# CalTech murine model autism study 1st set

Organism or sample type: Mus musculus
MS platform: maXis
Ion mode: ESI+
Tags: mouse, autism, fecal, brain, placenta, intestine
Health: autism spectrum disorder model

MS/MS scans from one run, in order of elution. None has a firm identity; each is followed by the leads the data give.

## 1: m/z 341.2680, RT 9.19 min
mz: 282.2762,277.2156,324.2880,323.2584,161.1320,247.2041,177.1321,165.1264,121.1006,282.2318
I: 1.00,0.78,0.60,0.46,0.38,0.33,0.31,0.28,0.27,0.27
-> Tentative composition C20H37O4+. Much of the strong signal is not assigned to this ion.

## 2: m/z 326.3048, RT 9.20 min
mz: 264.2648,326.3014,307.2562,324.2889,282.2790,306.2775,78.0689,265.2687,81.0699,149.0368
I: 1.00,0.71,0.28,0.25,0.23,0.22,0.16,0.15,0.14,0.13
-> Fragments with one fitting formula: 81.0699 C6H9+.

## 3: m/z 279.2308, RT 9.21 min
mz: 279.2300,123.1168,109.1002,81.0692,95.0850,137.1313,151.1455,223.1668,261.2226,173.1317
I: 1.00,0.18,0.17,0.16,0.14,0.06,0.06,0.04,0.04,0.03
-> The ion is C18H31O2+. Class: Fatty Acyls. This scan alone may not settle the call.
Peaks:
  279.2300: C18H31O2+ (precursor)
  137.1313: C10H17+ (C8H14O2 lost)
  123.1168: C9H15+ (C9H16O2 lost)
  109.1002: C8H13+ (C10H18O2 lost)
  95.0850: C7H11+ (C11H20O2 lost)
  81.0692: C6H9+ (C12H22O2 lost)

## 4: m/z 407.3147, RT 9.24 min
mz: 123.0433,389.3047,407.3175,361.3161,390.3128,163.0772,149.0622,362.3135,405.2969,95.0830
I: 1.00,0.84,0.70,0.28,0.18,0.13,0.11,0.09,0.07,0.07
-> Neutral losses: H2O to 389.3047.

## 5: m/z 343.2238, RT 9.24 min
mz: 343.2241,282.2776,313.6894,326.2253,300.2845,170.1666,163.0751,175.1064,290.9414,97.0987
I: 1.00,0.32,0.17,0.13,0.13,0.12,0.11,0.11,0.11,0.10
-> The ion is C20H32NaO3+. This ion alone may not settle the call.

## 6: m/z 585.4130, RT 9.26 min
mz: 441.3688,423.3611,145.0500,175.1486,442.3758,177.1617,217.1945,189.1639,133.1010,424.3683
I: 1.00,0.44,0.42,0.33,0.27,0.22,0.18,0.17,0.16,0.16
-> Tentative composition C36H57O6+.
Peaks:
  424.3683: C30H48O+•
  423.3611: C30H47O+ (C6H10O5 lost)
  217.1945: C16H25+
  189.1639: C14H21+
  175.1486: C13H19+
  145.0500: C6H9O4+
  133.1010: C10H13+

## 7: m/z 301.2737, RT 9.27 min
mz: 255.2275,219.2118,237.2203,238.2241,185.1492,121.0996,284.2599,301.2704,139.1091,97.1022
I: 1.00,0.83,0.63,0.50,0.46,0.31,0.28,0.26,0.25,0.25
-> Tentative composition C18H37O3+. Much of the strong signal is not assigned to this ion.

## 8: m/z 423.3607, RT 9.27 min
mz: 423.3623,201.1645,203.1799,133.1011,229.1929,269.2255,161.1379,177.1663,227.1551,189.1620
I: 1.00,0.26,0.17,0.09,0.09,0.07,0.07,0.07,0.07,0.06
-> Tentative composition C30H47O+.

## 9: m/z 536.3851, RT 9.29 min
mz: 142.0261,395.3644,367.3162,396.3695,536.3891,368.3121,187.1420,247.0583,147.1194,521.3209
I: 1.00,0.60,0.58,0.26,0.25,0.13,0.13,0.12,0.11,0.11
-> Tentative composition C31H55NO4P+. This scan alone may not settle the call.

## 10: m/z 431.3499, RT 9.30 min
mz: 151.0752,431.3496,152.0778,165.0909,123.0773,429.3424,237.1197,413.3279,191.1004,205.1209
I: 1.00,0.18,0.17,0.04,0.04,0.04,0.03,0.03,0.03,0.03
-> The ion is C28H47O3+. This scan alone may not settle the call.
Peaks:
  431.3496: C28H47O3+ (precursor)
  165.0909: C10H13O2+
  151.0752: C9H11O2+

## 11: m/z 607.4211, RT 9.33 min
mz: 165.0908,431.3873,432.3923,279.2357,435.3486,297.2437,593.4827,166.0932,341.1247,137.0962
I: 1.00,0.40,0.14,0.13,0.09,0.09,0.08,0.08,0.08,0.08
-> C35H59O8+; most likely C35H58O8 as [M+H]+. No structure assigned. Class: Prenol lipids.
Peaks:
  431.3873: C29H51O2+ (C6H8O6 lost)
  165.0908: C10H13O2+
  137.0962: C9H13O+

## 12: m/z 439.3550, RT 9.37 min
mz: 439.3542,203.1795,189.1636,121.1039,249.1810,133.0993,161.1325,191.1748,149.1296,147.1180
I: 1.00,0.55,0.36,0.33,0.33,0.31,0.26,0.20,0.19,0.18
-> Fragments with one fitting formula: 161.1325 C12H17+.

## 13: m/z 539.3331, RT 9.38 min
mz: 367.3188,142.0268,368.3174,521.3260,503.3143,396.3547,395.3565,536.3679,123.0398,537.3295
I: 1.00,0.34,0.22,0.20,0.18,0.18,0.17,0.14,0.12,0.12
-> A weak lead: LPG 20:1, C26H51O9P, [M+H]+. This scan alone may not settle the call.
Peaks:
  503.3143: C26H48O7P+ (2 H2O lost)
  367.3188: C23H43O3+ (C3H9O6P lost)

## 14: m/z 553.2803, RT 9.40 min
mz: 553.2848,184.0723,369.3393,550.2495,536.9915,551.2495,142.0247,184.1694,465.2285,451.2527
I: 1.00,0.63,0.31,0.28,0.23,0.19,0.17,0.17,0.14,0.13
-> No confident match or formula.

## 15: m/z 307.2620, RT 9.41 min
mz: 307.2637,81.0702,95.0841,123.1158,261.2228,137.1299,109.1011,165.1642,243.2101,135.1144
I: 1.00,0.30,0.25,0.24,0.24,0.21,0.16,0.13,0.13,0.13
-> A weak lead: FA 18:3 ethyl ester, C20H34O2, [M+H]+.

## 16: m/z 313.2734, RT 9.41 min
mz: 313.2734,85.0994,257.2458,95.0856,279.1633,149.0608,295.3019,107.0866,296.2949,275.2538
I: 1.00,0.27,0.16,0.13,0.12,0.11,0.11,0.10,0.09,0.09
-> Tentative composition C19H37O3+.

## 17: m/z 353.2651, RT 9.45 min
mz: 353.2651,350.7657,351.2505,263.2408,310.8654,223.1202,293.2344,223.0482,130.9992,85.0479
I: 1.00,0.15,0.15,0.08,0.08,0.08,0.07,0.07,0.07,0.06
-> The ion is C19H38NaO4+. This ion alone may not settle the call.

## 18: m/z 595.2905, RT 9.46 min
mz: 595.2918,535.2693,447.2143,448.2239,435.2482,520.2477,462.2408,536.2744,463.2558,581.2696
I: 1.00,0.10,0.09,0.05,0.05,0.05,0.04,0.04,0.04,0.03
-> Tentative composition C35H39N4O5+. Class: Tetrapyrroles and derivatives.
Peaks:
  595.2918: C35H39N4O5+ (precursor)
  535.2693: C33H35N4O3+ (C2H4O2 lost)
  520.2477: C34H34NO4+ (CH5N3O lost)
  463.2558: C28H35N2O4+ (C7H4N2O lost)
  462.2408: C32H32NO2+ (C3H7N3O3 lost)
  447.2143: C28H31O5+ (C7H8N4 lost)
  435.2482: C26H33N3O3+•

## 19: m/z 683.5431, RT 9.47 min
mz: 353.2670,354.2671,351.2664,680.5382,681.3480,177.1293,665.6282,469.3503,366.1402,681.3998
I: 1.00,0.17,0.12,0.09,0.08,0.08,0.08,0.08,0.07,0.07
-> A weak lead: MG 16:0, C19H38O4, [2M+Na]+. This ion alone may not settle the call.
Peaks:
  469.3503: C25H50NaO6+

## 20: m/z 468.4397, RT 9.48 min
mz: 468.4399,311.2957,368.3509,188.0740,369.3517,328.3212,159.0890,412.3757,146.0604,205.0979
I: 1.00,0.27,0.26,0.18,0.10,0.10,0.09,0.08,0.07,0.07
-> Tentative composition C29H58NO3+.

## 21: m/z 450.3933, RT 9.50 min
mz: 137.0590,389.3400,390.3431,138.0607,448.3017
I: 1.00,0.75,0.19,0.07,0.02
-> Formula candidates: C28H52NO3+ (54% of fragment height). Top candidate: [M+H]+ of C28H51NO3. Under C28H52NO3+: fragments: 389.3400 C26H45O2+, 137.0590 C8H9O2+.

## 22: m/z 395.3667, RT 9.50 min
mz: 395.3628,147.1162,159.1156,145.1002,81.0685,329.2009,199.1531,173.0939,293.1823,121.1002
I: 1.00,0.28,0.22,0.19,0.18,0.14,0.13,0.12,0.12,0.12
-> Fragments with one fitting formula: 159.1156 C12H15+, 147.1162 C11H15+, 145.1002 C11H13+, 121.1002 C9H13+. Formula candidates: C29H47+ (35% of fragment height).

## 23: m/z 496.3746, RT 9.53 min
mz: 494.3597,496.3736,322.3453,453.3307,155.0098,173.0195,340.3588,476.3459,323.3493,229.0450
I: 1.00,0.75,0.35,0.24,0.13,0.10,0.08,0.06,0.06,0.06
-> The ion is C25H55NO6P+.

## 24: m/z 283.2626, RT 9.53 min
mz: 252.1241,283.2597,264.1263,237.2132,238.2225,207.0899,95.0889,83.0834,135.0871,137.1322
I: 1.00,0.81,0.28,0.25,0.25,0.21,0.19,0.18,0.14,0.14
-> Fragments with one fitting formula: 137.1322 C10H17+.

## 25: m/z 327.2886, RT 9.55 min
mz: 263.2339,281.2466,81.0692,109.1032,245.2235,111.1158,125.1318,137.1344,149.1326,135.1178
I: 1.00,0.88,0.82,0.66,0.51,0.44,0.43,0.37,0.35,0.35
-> The ion is C20H39O3+. Much of the strong signal is not assigned to this ion.

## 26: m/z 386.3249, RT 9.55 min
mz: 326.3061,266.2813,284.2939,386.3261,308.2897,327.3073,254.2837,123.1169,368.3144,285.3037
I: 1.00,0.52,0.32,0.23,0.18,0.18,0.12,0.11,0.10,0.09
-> Tentative composition C22H44NO4+. This scan alone may not settle the call.
Peaks:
  386.3261: C22H44NO4+ (precursor)
  368.3144: C22H42NO3+ (H2O lost)
  326.3061: C20H40NO2+ (C2H4O2 lost)
  284.2939: C18H38NO+ (C4H6O3 lost)
  254.2837: C17H36N+ (C5H8O4 lost)
  123.1169: C9H15+

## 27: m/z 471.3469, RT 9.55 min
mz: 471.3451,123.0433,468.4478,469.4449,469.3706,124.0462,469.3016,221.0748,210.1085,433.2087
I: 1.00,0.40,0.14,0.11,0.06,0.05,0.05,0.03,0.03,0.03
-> Tentative composition C30H47O4+.
Peaks:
  471.3451: C30H47O4+ (precursor)
  123.0433: C7H7O2+

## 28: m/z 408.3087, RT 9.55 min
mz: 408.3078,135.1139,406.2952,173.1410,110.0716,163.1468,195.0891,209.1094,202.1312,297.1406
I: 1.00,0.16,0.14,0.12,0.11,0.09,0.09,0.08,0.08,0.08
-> Tentative composition C22H43NNaO4+. This ion alone may not settle the call.

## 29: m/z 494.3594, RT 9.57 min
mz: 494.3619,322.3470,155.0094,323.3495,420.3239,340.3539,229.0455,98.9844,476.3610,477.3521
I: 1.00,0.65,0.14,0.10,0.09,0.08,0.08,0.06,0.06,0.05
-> Probably LPE O-20:1, C25H52NO6P, as [M+H]+.
Peaks:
  494.3619: C25H53NO6P+ (precursor)
  420.3239: C22H47NO4P+ (C3H6O2 lost)
  322.3470: C22H44N+ (C3H9O6P lost)
  155.0094: C3H8O5P+
  98.9844: H4O4P+

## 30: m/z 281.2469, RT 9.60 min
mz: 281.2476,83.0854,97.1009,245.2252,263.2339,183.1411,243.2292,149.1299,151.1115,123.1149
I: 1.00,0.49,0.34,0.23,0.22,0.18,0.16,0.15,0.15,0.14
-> The ion is C18H33O2+. This scan alone may not settle the call.
